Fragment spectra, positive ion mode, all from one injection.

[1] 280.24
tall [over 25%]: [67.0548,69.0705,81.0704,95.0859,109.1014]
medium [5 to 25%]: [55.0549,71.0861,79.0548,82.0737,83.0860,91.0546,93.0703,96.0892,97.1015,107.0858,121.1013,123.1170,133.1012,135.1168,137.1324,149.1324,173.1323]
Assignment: Fragments with one fitting formula: 149.1324 C11H17+, 137.1324 C10H17+, 133.1012 C10H13+, 109.1014 C8H13+, 107.0858 C8H11+, 97.1015 C7H13+, 95.0859 C7H11+, 93.0703 C7H9+, 91.0546 C7H7+, 83.0860 C6H11+, 81.0704 C6H9+, 79.0548 C6H7+, 71.0861 C5H11+, 69.0705 C5H9+, 67.0548 C5H7+. It comes off at 5.0 min.

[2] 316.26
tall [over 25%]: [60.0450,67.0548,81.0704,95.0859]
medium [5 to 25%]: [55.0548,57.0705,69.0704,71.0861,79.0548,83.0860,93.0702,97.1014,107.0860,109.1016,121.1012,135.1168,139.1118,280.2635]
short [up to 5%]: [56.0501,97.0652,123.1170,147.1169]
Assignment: Fragments with one fitting formula: 139.1118 C9H15O+, 109.1016 C8H13+, 107.0860 C8H11+, 97.1014 C7H13+, 95.0859 C7H11+, 93.0702 C7H9+, 83.0860 C6H11+, 81.0704 C6H9+, 79.0548 C6H7+, 71.0861 C5H11+, 69.0704 C5H9+, 67.0548 C5H7+, 60.0450 C2H6NO+, 57.0705 C4H9+, 55.0548 C4H7+. It comes off at 5.0 min.

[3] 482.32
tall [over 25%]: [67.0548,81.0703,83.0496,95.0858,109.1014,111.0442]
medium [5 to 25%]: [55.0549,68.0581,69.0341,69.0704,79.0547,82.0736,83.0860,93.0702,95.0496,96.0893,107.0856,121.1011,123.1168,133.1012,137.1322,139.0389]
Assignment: Fragments with one fitting formula: 139.0389 C7H7O3+, 137.1322 C10H17+, 133.1012 C10H13+, 111.0442 C6H7O2+, 109.1014 C8H13+, 107.0856 C8H11+, 95.0858 C7H11+, 95.0496 C6H7O+, 93.0702 C7H9+, 83.0860 C6H11+, 83.0496 C5H7O+, 81.0703 C6H9+, 79.0547 C6H7+, 69.0704 C5H9+, 69.0341 C4H5O+, 67.0548 C5H7+, 55.0549 C4H7+. It comes off at 4.9 min.

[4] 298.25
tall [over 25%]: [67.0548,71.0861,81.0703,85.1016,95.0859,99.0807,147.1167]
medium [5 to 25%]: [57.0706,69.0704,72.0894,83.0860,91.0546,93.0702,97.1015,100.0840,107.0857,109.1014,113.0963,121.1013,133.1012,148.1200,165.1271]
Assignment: Fragments with one fitting formula: 147.1167 C11H15+, 133.1012 C10H13+, 113.0963 C7H13O+, 109.1014 C8H13+, 107.0857 C8H11+, 99.0807 C6H11O+, 97.1015 C7H13+, 95.0859 C7H11+, 93.0702 C7H9+, 91.0546 C7H7+, 85.1016 C6H13+, 83.0860 C6H11+, 81.0703 C6H9+, 71.0861 C5H11+, 69.0704 C5H9+, 67.0548 C5H7+. It comes off at 4.9 min.

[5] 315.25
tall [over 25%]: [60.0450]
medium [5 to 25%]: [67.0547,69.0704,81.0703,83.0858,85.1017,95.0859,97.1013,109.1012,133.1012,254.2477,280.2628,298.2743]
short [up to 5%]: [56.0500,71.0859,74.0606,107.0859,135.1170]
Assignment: Fragments with one fitting formula: 109.1012 C8H13+, 97.1013 C7H13+, 95.0859 C7H11+, 85.1017 C6H13+, 83.0858 C6H11+, 81.0703 C6H9+, 69.0704 C5H9+, 67.0547 C5H7+, 60.0450 C2H6NO+. It comes off at 4.9 min.

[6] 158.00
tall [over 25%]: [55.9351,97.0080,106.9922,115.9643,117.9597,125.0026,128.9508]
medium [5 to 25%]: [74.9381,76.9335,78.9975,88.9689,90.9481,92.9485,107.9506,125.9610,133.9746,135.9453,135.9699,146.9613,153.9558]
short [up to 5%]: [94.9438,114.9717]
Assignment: Likely inorganic or metal-containing ion. A better scan would help confirm this. Confidence 0.78. It comes off at 5.0 min.

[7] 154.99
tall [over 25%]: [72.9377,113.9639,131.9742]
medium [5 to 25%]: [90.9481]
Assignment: Likely inorganic or metal-containing ion. Confidence 0.80. It comes off at 4.9 min.

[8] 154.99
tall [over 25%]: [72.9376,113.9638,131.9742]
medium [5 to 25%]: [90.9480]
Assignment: Likely inorganic or metal-containing ion. Confidence 0.80. It comes off at 5.0 min.

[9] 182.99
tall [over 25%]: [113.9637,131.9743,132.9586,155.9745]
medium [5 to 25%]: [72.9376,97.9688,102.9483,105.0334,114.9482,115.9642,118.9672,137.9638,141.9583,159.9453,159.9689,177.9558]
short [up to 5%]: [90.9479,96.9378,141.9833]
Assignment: Likely inorganic or metal-containing ion. Confidence 0.80. It comes off at 4.8 min.

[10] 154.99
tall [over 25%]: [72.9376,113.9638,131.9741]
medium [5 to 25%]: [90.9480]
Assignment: Likely inorganic or metal-containing ion. Confidence 0.80. It comes off at 4.8 min.

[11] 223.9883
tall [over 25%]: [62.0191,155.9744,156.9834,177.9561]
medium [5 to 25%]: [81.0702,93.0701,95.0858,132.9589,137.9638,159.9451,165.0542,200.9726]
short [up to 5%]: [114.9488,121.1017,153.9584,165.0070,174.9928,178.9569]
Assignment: Likely inorganic or metal-containing ion. Confidence 0.80. It comes off at 4.8 min.

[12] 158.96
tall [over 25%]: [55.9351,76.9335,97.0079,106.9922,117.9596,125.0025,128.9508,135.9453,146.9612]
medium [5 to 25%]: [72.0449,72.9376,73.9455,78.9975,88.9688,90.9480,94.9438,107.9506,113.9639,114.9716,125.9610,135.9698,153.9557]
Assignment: Likely calcium adduct ion: CaC4H2NO2Na+. Confidence 0.69. It comes off at 5.0 min.

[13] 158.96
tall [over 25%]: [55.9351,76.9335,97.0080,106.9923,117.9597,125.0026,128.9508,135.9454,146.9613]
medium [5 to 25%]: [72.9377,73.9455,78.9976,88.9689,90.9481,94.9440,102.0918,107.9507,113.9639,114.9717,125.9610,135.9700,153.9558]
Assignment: Likely calcium adduct ion: CaC4H2NO2Na+. Confidence 0.69. It comes off at 4.9 min.

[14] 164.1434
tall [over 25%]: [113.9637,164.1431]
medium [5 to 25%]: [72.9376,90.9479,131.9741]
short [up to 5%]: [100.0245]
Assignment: Likely inorganic or metal-containing ion. Confidence 0.80. It comes off at 5.0 min.

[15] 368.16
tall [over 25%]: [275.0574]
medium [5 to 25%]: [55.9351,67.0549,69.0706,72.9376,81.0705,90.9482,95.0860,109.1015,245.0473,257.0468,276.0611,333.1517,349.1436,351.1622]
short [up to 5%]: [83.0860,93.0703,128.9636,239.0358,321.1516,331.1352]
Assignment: Likely iron adduct ion: FeC13H32N2O6+. Confidence 0.66. It comes off at 5.0 min.

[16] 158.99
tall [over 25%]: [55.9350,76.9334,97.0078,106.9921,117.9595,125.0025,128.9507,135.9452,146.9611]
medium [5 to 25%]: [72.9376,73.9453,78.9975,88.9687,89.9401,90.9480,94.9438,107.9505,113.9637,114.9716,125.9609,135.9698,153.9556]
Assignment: Likely inorganic or metal-containing ion. Confidence 0.80. It comes off at 4.8 min.

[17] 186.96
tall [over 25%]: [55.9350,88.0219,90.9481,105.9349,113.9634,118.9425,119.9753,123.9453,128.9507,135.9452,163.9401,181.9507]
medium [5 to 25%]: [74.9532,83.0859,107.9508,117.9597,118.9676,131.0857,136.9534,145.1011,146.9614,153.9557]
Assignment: Likely inorganic or metal-containing ion. Confidence 0.80. It comes off at 4.8 min.

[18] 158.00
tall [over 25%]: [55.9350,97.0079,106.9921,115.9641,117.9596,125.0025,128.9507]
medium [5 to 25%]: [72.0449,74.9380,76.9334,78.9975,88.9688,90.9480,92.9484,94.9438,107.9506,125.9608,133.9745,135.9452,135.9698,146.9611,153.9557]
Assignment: Likely inorganic or metal-containing ion. A better scan would help confirm this. Confidence 0.78. It comes off at 4.9 min.

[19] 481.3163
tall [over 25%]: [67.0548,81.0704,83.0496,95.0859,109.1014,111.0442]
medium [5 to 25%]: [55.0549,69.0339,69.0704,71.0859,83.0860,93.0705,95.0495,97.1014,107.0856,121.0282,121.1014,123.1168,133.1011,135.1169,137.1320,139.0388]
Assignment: Fragments with one fitting formula: 139.0388 C7H7O3+, 133.1011 C10H13+, 121.0282 C7H5O2+, 111.0442 C6H7O2+, 109.1014 C8H13+, 107.0856 C8H11+, 97.1014 C7H13+, 95.0859 C7H11+, 95.0495 C6H7O+, 93.0705 C7H9+, 83.0860 C6H11+, 83.0496 C5H7O+, 81.0704 C6H9+, 71.0859 C5H11+, 69.0704 C5H9+, 69.0339 C4H5O+, 67.0548 C5H7+. It comes off at 5.0 min.

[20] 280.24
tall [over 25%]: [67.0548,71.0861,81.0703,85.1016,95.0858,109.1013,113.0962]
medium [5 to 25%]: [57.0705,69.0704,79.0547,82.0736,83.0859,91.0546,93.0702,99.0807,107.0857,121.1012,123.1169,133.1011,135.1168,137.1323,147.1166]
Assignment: Fragments with one fitting formula: 147.1166 C11H15+, 137.1323 C10H17+, 133.1011 C10H13+, 113.0962 C7H13O+, 109.1013 C8H13+, 107.0857 C8H11+, 99.0807 C6H11O+, 95.0858 C7H11+, 93.0702 C7H9+, 91.0546 C7H7+, 85.1016 C6H13+, 83.0859 C6H11+, 81.0703 C6H9+, 79.0547 C6H7+, 71.0861 C5H11+, 69.0704 C5H9+, 67.0548 C5H7+. It comes off at 4.9 min.

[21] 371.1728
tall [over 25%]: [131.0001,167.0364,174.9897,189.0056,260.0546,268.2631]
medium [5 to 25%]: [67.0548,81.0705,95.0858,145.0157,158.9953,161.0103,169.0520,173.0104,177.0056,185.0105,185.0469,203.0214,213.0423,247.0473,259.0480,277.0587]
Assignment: Fragments with one fitting formula: 95.0858 C7H11+, 81.0705 C6H9+, 67.0548 C5H7+. It comes off at 5.0 min.

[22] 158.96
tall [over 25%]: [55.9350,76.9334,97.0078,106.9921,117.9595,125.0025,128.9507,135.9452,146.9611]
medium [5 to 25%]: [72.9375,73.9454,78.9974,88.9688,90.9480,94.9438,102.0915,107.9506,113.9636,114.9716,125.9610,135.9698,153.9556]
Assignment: Likely calcium adduct ion: CaC4H2NO2Na+. Confidence 0.69. It comes off at 4.8 min.

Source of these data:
Organism or sample type: Euphorbiaceae
Mass spectrometer: Q-Exactive Plus
Preparation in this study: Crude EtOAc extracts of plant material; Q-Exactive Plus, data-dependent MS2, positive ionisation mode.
Setting: New Caledonia
Method: Q-Exactive Plus, ddMS2, positive mode
Material: plant crude extract
Extract: ethyl acetate
Data set: New Caledonian Euphorbiaceae part1
